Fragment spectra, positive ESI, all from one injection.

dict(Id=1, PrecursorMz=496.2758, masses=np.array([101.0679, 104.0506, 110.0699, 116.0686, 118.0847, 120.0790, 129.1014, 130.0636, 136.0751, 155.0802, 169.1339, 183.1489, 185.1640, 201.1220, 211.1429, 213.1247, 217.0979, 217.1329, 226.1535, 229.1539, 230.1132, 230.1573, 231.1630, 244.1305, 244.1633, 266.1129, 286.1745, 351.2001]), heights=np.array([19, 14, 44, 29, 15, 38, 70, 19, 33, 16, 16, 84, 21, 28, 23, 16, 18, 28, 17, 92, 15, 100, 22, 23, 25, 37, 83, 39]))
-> Ion C23H38N5O7+, likely [M+H]+ of C23H37N5O7; structure open. Class: Polypeptides. A better scan would help confirm this. RT = 4.7 min.
Annotated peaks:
- 110.0699 = C5H8N3+
- 116.0686 = C5H10NO2+
- 118.0847 = C5H12NO2+
- 120.0790 = C8H10N+
- 129.1014 = C6H13N2O+
- 130.0636 = C9H8N+
- 136.0751 = C8H10NO+
- 155.0802 = C7H11N2O2+
- 169.1339 = C9H17N2O+
- 183.1489 = C10H19N2O+
- 185.1640 = C10H21N2O+
- 201.1220 = C9H17N2O3+
- 211.1429 = C11H19N2O2+
- 213.1247 = C15H17O+
- 217.0979 = C17H13+
- 217.1329 = C13H17N2O+
- 226.1535 = C11H20N3O2+
- 230.1573 = C9H20N5O2+
- 244.1305 = C15H18NO2+
- 244.1633 = C11H22N3O3+
Ranked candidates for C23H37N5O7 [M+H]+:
- CCC(C)C(NC(=O)C1CCCN1C(=O)CNC(=O)C1CCC(=O)N1)C(=O)NC(C(=O)O)C(C)C (in silico) 0.12
- CC(C)CC(NC(=O)C1CCCN1C(=O)CNC(=O)C1CCC(=O)N1)C(=O)NC(C(=O)O)C(C)C (in silico) 0.03
- none of these 0.85

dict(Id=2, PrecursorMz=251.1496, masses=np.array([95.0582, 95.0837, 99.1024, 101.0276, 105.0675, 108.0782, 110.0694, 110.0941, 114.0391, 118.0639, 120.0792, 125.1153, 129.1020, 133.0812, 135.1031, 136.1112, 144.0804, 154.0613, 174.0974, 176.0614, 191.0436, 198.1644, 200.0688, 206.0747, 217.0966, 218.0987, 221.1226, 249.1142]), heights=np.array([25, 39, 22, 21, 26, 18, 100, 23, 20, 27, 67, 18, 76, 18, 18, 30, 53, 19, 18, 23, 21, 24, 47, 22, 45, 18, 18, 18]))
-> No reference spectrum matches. Formula candidates: C12H19N4O2+ (score 0.16, explains 64%). By mass alone: 136.1112 C9H14N+. RT = 4.8 min

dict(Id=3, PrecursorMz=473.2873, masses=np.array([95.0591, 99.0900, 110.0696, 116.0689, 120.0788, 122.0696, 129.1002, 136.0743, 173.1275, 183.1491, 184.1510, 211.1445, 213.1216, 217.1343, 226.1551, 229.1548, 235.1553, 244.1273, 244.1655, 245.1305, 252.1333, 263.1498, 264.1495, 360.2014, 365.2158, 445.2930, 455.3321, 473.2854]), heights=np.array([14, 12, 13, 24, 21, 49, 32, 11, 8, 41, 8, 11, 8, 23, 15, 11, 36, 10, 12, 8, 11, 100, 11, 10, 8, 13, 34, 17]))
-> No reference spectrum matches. Formula: undetermined. Precursor loses CO to 445.2930. By mass alone: 116.0689 C5H10NO2+, 99.0900 C5H11N2+. RT = 4.9 min

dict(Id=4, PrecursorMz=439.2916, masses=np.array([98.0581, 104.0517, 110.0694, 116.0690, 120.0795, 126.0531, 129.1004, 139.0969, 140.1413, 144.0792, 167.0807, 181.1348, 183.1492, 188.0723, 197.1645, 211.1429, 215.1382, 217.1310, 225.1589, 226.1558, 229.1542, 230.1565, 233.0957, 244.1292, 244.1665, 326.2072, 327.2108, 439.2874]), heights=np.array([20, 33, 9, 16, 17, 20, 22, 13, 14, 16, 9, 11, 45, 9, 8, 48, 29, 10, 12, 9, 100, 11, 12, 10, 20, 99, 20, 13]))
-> Ion C22H39N4O5+, likely [M+H]+ of C22H38N4O5; structure open. A better scan would help confirm this. RT = 4.9 min.
Annotated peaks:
- 98.0581 = C5H8NO+
- 110.0694 = C5H8N3+
- 116.0690 = C5H10NO2+
- 120.0795 = C8H10N+
- 126.0531 = C6H8NO2+
- 129.1004 = C6H13N2O+
- 139.0969 = C6H11N4+
- 140.1413 = C9H18N+
- 144.0792 = C10H10N+
- 167.0807 = C8H11N2O2+
- 183.1492 = C10H19N2O+
- 197.1645 = C11H21N2O+
- 211.1429 = C11H19N2O2+
- 215.1382 = C10H19N2O3+
- 217.1310 = C13H17N2O+
- 225.1589 = C12H21N2O2+
- 226.1558 = C16H20N+
- 233.0957 = C17H13O+
- 244.1292 = C10H18N3O4+
- 244.1665 = C16H22NO+
- 439.2874 = precursor

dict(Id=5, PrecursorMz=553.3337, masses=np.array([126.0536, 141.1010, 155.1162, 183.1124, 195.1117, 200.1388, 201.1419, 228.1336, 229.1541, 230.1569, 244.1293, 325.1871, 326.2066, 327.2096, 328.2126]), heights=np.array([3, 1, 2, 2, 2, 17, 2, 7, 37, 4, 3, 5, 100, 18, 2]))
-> Tentatively CCC(C)C(NC(=O)C(N)CC(N)=O)C(=O)N1CCCC1C(=O)N1CCCC1C(=O)NC(CC(C)C)C(=O)O or a related isomer (C26H44N6O7, [M+H]+). Class: Polypeptides. A better scan would help confirm this. RT = 5.0 min.
Annotated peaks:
- 325.1871 = C15H25N4O4+
Ranked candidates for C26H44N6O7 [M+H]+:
- CCC(C)C(NC(=O)C(N)CC(N)=O)C(=O)N1CCCC1C(=O)N1CCCC1C(=O)NC(CC(C)C)C(=O)O 0.28
- CCC(C)C(NC(=O)C1CCCN1C(=O)C1CCCN1C(=O)C(NC(=O)C(N)CC(N)=O)C(C)CC)C(=O)O (in silico) 0.08
- none of these 0.64

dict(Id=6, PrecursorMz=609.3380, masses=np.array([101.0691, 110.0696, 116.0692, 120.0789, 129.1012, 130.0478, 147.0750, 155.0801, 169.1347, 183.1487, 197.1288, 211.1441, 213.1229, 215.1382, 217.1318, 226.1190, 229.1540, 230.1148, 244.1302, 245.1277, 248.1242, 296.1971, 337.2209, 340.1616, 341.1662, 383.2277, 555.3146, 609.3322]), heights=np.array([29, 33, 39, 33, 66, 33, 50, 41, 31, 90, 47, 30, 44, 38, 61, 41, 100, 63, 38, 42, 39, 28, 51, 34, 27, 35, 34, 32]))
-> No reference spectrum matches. Formula: undetermined. By mass alone: 116.0692 C5H10NO2+, 101.0691 C4H9N2O+. RT = 5.0 min

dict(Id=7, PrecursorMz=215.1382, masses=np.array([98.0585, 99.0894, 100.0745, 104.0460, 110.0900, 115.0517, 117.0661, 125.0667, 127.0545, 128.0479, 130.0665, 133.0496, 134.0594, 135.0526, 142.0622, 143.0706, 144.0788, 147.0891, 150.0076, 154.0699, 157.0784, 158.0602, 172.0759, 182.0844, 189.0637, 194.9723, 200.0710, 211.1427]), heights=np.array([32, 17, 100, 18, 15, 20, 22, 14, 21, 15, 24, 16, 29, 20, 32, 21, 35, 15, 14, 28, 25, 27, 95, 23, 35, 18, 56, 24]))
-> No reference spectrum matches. Formula: undetermined. By mass alone: 99.0894 C5H11N2+. RT = 5.1 min

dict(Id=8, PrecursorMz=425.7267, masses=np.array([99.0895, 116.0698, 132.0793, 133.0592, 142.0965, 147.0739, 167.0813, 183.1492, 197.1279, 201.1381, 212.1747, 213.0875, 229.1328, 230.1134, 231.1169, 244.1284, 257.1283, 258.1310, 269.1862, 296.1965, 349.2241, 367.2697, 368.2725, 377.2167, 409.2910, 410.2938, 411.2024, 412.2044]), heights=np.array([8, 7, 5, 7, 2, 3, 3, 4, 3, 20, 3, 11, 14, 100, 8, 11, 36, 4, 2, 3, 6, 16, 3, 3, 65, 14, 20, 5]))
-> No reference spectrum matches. Formula: undetermined. By mass alone: 116.0698 C5H10NO2+, 99.0895 C5H11N2+. RT = 5.3 min

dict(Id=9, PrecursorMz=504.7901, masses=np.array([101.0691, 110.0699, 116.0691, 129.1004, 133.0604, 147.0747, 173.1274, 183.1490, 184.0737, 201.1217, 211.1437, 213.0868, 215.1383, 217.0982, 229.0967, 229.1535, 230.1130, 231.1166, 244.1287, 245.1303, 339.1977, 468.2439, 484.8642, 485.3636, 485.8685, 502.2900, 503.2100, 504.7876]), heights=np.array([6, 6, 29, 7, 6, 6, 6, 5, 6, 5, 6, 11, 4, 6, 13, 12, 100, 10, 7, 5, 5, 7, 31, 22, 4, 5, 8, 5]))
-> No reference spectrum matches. Formula: undetermined. By mass alone: 116.0691 C5H10NO2+, 101.0691 C4H9N2O+. RT = 5.3 min

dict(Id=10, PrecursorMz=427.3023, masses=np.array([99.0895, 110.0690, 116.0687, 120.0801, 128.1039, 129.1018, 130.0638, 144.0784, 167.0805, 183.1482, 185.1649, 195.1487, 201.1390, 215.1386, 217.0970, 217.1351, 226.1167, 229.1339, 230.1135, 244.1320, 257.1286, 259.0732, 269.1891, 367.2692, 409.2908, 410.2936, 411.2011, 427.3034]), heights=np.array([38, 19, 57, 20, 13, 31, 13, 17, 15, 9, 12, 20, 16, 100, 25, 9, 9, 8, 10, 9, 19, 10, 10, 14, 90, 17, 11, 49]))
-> Tentatively leupeptin, CC(=O)NC(CC(C)C)C(=O)NC(CC(C)C)C(=O)NC(C=O)CCCNC(=N)N or a related isomer (C20H38N6O4, [M+H]+). RT = 5.4 min.
Annotated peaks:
- 99.0895 = C5H11N2+
- 110.0690 = C5H8N3+
- 116.0687 = C5H10NO2+
- 120.0801 = C8H10N+
- 129.1018 = C6H13N2O+
- 130.0638 = C9H8N+
- 144.0784 = C10H10N+
- 167.0805 = C8H11N2O2+
- 183.1482 = C10H19N2O+
- 185.1649 = C10H21N2O+
- 195.1487 = C11H19N2O+
- 201.1390 = C13H17N2+
- 226.1167 = C10H16N3O3+
- 229.1339 = C14H17N2O+
- 367.2692 = C19H35N4O3+ loss of CH4N2O
- 409.2908 = C20H37N6O3+ loss of H2O
- 427.3034 = precursor
Ranked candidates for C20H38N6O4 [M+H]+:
- leupeptin, CC(=O)NC(CC(C)C)C(=O)NC(CC(C)C)C(=O)NC(C=O)CCCNC(=N)N 0.58
- Acetyl-leucyl-isoleucyl-argininal, CCC(C)C(NC(=O)C(CC(C)C)NC(C)=O)C(=O)NC(C=O)CCCNC(=N)N 0.07
- none of these 0.35

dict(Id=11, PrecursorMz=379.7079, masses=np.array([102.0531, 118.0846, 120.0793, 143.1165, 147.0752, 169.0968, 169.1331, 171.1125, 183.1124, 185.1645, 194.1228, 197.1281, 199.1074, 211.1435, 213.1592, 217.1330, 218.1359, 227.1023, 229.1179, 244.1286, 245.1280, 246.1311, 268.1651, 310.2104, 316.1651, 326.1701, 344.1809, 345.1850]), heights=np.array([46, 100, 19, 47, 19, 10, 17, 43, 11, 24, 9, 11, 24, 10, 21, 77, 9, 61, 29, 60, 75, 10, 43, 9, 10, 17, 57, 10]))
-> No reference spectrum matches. Formula: undetermined. By mass alone: 118.0846 C5H12NO2+, 102.0531 C4H8NO2+. RT = 5.4 min

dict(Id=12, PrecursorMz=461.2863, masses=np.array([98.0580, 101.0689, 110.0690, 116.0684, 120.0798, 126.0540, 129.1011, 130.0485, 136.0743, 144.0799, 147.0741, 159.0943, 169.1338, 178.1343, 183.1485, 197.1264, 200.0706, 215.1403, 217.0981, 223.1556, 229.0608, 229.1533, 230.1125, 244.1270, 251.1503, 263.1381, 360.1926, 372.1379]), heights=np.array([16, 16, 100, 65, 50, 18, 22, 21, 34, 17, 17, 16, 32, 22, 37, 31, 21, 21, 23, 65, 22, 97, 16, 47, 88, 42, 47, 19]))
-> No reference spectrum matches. Formula: undetermined. By mass alone: 169.1338 C9H17N2O+, 144.0799 C10H10N+, 116.0684 C5H10NO2+, 101.0689 C4H9N2O+. RT = 5.5 min

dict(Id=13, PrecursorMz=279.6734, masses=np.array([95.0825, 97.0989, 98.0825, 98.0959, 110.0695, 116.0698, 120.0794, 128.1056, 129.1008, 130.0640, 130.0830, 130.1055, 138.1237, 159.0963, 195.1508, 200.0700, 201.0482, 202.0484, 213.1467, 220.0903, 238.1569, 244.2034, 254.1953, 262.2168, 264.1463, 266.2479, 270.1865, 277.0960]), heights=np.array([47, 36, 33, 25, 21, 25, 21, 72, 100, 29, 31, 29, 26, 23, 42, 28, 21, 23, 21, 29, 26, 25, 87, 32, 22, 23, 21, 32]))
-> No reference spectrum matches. Formula: undetermined. RT = 5.6 min

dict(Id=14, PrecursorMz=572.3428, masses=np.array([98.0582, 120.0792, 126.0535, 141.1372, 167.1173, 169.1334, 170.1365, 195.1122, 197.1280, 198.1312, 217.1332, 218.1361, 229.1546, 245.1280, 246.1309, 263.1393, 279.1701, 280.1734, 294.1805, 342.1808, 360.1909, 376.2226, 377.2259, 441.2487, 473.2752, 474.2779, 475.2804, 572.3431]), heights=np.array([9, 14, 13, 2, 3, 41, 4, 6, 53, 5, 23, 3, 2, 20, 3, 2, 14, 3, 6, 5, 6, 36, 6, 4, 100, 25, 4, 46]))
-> Tentatively CC(C)CC(NC(=O)C(Cc1ccccc1)NC(=O)C1CCCN1C(=O)C1CCCN1C(=O)C(N)C(C)C)C(=O)O or a related isomer (C30H45N5O6, [M+H]+). Class: Polypeptides. RT = 5.7 min.
Annotated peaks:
- 98.0582 = C5H8NO+
- 120.0792 = C8H10N+
- 126.0535 = C6H8NO2+
- 169.1334 = C9H17N2O+
- 195.1122 = C10H15N2O2+
- 197.1280 = C10H17N2O2+
- 217.1332 = C13H17N2O+
- 342.1808 = C19H24N3O3+
- 360.1909 = C19H26N3O4+
- 473.2752 = C25H37N4O5+ loss of C5H9NO
- 572.3431 = precursor
Ranked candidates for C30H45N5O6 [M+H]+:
- CC(C)CC(NC(=O)C(Cc1ccccc1)NC(=O)C1CCCN1C(=O)C1CCCN1C(=O)C(N)C(C)C)C(=O)O 0.59
- none of these 0.41

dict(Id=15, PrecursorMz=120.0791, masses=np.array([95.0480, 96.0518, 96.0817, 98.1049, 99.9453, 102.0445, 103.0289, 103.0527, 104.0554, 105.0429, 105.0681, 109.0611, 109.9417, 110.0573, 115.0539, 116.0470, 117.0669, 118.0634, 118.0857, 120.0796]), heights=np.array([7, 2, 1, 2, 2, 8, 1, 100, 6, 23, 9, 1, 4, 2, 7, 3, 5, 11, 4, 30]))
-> Ion formula probably C8H10N+. Possibly formed in the source. RT = 5.8 min.
Annotated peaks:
- 103.0527 = C8H7+ loss of NH3
- 120.0796 = precursor

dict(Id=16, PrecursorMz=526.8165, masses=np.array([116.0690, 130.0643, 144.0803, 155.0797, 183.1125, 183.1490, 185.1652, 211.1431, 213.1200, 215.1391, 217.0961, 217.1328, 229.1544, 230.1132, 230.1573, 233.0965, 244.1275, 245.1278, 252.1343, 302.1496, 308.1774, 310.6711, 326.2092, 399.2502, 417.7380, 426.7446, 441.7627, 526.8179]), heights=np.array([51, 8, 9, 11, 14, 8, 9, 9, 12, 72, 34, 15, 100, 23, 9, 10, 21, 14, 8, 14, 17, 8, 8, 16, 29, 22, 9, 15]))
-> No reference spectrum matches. Formula: undetermined. By mass alone: 130.0643 C9H8N+, 116.0690 C5H10NO2+. RT = 5.8 min

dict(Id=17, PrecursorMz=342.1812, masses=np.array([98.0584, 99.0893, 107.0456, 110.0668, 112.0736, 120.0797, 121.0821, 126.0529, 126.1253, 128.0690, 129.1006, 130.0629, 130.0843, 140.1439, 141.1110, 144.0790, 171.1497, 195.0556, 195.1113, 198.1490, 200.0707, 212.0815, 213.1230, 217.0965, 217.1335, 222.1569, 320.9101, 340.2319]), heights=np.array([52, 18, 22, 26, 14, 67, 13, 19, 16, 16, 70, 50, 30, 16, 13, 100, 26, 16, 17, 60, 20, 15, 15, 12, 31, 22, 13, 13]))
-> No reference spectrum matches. Formula candidates: C19H24N3O3+ (score 0.15, explains 91%). By mass alone: 140.1439 C9H18N+, 126.1253 C8H16N+, 99.0893 C5H11N2+. RT = 6.1 min

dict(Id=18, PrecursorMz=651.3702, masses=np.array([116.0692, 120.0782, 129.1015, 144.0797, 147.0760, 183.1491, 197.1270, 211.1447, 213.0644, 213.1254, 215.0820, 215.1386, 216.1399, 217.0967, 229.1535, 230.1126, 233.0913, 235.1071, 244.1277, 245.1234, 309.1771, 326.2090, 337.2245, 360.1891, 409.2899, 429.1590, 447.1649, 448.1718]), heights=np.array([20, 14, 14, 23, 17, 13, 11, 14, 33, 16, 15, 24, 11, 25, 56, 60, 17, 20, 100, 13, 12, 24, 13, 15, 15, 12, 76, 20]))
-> Ion C31H51N6O9+, likely [M+H]+ of C31H50N6O9; structure open. A better scan would help confirm this. RT = 6.8 min.
Annotated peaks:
- 116.0692 = C5H10NO2+
- 120.0782 = C8H10N+
- 129.1015 = C6H13N2O+
- 144.0797 = C10H10N+
- 147.0760 = C5H11N2O3+
- 183.1491 = C10H19N2O+
- 197.1270 = C10H17N2O2+
- 211.1447 = C16H19+
- 213.0644 = C12H9N2O2+
- 213.1254 = C15H17O+
- 215.0820 = C17H11+
- 229.1535 = C11H21N2O3+
- 230.1126 = C9H16N3O4+
- 244.1277 = C10H18N3O4+
- 326.2090 = C21H28NO2+
- 337.2245 = C22H29N2O+
- 360.1891 = C19H26N3O4+
- 429.1590 = C17H25N4O9+
- 447.1649 = C23H27O9+
- 448.1718 = C21H26N3O8+

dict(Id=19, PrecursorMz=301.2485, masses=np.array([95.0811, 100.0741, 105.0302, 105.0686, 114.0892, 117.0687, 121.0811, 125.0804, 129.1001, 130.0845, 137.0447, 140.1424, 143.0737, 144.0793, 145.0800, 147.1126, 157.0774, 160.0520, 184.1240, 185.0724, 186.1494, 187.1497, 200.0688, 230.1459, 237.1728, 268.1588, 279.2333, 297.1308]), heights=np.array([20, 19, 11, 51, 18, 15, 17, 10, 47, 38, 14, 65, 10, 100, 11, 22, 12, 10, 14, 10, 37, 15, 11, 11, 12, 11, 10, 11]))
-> Ion formula probably C16H33N2O3+. A better scan would help confirm this. RT = 6.8 min.
Annotated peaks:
- 100.0741 = C5H10NO+
- 105.0302 = C2H5N2O3+
- 105.0686 = C8H9+
- 114.0892 = C6H12NO+
- 117.0687 = C9H9+
- 129.1001 = C6H13N2O+
- 130.0845 = C6H12NO2+
- 140.1424 = C9H18N+
- 144.0793 = C10H10N+
- 147.1126 = C6H15N2O2+
Ranked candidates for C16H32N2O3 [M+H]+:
- C10:0 N-Acyl Lysine, CCCCCCCCCC(=O)NCCCCC(N)C(=O)O 0.06
- Lys-C10:0, CCCCCCCCCC(=O)NC(CCCCN)C(=O)O 0.06
- none of these 0.88

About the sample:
Source: Xenorhabdus
MS platform: impact
Preparation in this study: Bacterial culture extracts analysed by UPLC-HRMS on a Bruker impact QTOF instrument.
Study: Xenorhabdus Photorhabdus GoetheUni
Tags: Xenorhabdus, Photorhabus
Repository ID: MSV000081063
